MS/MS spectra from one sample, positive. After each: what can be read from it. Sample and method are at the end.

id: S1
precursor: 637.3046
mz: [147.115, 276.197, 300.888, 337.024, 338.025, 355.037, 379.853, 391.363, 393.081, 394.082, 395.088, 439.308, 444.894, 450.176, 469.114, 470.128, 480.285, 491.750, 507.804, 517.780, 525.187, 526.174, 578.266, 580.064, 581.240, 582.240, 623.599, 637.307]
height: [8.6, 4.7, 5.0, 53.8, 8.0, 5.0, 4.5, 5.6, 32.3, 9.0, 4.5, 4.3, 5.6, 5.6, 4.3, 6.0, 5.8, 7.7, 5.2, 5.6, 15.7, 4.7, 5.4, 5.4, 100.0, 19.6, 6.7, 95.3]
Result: Losses from the precursor: C4H8 to 581.240. Low-mass fragments fit 147.115 C11H15+. No formula scored well. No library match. Retention time: 599 s.

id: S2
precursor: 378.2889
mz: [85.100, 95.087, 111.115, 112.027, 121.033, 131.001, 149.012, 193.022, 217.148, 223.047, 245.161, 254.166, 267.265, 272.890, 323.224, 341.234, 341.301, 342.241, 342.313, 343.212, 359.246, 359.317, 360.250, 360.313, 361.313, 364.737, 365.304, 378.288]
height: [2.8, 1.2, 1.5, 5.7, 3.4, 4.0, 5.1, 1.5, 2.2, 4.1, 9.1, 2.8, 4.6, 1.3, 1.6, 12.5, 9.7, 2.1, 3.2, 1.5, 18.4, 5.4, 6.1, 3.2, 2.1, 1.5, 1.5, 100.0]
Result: Losses from the precursor: HCl to 342.313. Low-mass fragments fit 111.115 C8H15+, 85.100 C6H13+. No formula scored well. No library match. Retention time: 625 s.

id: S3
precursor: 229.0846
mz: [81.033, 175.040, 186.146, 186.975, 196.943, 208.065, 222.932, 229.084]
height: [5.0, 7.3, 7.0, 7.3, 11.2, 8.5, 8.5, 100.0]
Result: The ion is C14H13O3+. A better scan would help confirm this. Retention time: 619 s.

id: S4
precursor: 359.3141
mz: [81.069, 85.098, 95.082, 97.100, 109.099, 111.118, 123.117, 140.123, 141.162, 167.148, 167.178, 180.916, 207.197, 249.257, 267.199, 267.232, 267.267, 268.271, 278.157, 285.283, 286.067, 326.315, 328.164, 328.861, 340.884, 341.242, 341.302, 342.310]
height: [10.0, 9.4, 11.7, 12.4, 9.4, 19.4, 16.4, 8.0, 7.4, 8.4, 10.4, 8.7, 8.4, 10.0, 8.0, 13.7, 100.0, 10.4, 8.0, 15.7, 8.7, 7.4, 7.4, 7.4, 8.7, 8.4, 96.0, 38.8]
assignment: ["C6H9+", null, null, "C7H13+", "C8H13+", null, "C9H15+", null, "C10H21+", null, "C12H23+ (loss of C9H20O4)", null, null, "C18H33+ (loss of C3H10O4)", null, null, "C18H35O+ (loss of C3H8O3)", null, null, null, null, null, null, null, null, null, "C21H41O3+ (loss of H2O)", null]
Result: Tentatively the lipid MG 18:0 (C21H42O4, [M+H]+). Retention time: 622 s.

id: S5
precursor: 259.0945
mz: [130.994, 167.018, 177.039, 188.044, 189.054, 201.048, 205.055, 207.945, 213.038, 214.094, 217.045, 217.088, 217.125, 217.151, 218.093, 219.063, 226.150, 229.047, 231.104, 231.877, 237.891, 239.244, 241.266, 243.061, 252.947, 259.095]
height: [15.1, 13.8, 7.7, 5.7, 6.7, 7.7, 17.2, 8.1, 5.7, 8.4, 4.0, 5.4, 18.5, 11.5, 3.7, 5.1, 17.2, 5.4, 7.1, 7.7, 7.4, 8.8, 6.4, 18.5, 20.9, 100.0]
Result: The ion is C15H15O4+. A better scan would help confirm this. Retention time: 618 s.

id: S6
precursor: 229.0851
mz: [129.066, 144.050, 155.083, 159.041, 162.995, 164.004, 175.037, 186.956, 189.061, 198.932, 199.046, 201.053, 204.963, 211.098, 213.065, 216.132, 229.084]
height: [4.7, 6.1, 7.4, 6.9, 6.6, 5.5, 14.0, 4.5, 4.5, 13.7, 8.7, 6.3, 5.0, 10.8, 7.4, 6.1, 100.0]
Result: Tentative composition C14H13O3+. Retention time: 619 s.

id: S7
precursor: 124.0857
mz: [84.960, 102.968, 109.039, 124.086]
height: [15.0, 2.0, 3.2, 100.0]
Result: The ion is C6H10N3+. A better scan would help confirm this. Retention time: 588 s.

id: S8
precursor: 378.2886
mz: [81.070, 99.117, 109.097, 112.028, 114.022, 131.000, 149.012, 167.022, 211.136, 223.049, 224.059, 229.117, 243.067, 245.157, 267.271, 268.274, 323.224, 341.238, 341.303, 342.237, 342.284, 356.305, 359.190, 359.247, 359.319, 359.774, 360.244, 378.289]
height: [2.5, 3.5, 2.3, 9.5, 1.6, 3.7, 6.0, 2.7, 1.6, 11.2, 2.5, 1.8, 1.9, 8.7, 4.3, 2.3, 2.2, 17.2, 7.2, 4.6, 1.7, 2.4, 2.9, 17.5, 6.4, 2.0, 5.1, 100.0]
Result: Low-mass fragments fit 99.117 C7H15+, 81.070 C6H9+. No formula scored well. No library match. Retention time: 623 s.

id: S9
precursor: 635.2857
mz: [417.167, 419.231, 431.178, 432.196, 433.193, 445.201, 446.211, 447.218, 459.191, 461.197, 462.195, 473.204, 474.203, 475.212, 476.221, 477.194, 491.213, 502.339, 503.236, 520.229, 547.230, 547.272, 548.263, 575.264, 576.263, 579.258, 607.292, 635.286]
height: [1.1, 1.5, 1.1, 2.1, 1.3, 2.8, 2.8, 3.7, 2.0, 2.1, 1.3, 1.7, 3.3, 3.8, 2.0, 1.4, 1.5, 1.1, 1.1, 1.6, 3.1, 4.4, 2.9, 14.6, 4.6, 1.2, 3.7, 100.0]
assignment: [null, null, null, null, "C34H25+", null, null, null, null, null, null, null, "C32H28NO3+ (loss of C5H11N3O3)", null, null, null, "C28H31N2O6+ (loss of C9H8N2)", null, null, null, "C33H31N4O4+ (loss of C4H8O2)", null, null, "C35H35N4O4+ (loss of C2H4O2)", null, "C34H35N4O5+ (loss of C3H4O)", null, "C37H39N4O6+ (precursor)"]
Result: C37H39N4O6+; most likely C37H38N4O6 as [M+H]+. No structure assigned. A better scan would help confirm this. Retention time: 628 s.

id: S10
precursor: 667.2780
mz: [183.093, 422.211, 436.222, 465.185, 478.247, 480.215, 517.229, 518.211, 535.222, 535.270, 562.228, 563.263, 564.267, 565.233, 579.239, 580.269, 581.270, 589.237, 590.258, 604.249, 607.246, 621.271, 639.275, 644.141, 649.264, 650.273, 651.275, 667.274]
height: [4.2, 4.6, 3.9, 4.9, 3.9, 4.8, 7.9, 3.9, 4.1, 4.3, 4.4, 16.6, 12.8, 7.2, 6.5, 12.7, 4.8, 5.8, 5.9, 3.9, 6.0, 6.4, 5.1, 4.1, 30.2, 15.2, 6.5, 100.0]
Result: Losses from the precursor: H2O to 649.264, CH2O2 to 621.271. Ranked ion formulas (unconfirmed): C42H39N2O6+ (score 0.36, explains 100%). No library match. Retention time: 593 s.

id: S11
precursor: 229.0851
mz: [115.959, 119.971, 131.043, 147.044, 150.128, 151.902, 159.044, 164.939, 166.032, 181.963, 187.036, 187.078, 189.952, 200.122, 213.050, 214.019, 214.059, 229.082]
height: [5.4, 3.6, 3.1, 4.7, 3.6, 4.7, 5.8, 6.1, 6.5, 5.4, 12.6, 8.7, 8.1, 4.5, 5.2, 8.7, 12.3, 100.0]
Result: C14H13O3+; most likely C14H12O3 as [M+H]+. No structure assigned. Retention time: 587 s.

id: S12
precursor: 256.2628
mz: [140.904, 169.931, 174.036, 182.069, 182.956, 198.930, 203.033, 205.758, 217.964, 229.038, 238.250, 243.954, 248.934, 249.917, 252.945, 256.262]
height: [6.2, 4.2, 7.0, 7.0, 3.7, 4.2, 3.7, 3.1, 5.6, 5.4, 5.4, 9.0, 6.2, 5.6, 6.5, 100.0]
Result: Tentative composition C16H34NO+. A better scan would help confirm this. Retention time: 629 s.

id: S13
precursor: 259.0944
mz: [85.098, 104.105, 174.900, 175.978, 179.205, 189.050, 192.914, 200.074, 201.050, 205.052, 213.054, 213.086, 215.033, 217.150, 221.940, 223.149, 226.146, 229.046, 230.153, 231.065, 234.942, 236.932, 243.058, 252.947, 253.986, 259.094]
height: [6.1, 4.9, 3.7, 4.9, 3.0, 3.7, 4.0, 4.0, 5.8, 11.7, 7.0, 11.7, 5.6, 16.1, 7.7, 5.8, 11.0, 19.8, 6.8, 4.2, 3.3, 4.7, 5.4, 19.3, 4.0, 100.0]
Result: The ion is C15H15O4+. A better scan would help confirm this. Retention time: 619 s.

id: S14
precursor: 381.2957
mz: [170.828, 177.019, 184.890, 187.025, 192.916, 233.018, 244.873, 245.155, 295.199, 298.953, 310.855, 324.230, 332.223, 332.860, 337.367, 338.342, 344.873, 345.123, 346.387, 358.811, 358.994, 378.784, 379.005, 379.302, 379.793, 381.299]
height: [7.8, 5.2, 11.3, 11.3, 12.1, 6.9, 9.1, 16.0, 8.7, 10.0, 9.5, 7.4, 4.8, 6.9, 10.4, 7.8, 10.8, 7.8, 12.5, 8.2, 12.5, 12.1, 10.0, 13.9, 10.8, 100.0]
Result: Tentative composition C23H41O4+. A better scan would help confirm this. Much of the strong signal is not assigned to this ion. Retention time: 615 s.

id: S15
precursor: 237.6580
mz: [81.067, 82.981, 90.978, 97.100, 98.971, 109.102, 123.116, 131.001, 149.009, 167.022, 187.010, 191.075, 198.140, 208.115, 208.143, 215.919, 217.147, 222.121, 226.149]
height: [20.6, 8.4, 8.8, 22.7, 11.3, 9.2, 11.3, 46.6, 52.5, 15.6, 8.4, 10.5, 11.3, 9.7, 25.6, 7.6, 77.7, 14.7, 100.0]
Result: No formula scored well. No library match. Retention time: 625 s.

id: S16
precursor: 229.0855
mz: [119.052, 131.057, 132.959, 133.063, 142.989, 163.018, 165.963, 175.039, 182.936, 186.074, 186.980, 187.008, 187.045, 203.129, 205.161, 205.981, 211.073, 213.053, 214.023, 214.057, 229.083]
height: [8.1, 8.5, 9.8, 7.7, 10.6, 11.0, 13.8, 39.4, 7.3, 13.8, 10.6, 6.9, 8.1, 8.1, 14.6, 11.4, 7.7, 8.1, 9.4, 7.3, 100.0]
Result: The ion is C14H13O3+. Retention time: 588 s.

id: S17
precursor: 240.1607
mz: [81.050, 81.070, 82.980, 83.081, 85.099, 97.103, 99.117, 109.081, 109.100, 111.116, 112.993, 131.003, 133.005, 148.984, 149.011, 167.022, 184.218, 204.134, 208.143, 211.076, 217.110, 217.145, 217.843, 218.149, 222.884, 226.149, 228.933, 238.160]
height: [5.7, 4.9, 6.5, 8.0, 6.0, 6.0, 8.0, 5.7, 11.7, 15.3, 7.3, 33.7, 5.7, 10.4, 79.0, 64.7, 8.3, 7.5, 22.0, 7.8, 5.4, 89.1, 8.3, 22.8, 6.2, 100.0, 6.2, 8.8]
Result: Low-mass fragments fit 111.116 C8H15+, 109.100 C8H13+, 99.117 C7H15+. No formula scored well. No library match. Retention time: 624 s.

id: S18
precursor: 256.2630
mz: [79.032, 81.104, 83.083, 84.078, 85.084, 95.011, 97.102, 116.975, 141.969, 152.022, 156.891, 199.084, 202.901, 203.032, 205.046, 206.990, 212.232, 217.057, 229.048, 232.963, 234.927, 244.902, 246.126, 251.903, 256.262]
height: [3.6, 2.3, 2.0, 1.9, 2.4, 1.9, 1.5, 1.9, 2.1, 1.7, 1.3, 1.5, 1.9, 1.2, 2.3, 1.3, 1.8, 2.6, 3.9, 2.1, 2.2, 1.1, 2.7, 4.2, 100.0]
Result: The ion is C16H34NO+. A better scan would help confirm this. Retention time: 636 s.

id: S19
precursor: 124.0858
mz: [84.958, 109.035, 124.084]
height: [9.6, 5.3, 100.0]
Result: Tentative composition C6H10N3+. A better scan would help confirm this. Retention time: 590 s.

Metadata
Organism or sample type: Citrus sinensis
Instrument: maXis 4G
Preparation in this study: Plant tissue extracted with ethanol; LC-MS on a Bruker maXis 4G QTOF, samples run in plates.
Hlb disease rating: 2.5
Strain: Parson Brown
Material: Roots
Genotype: rootstock: Sour Orange
Health: Survivor
Study: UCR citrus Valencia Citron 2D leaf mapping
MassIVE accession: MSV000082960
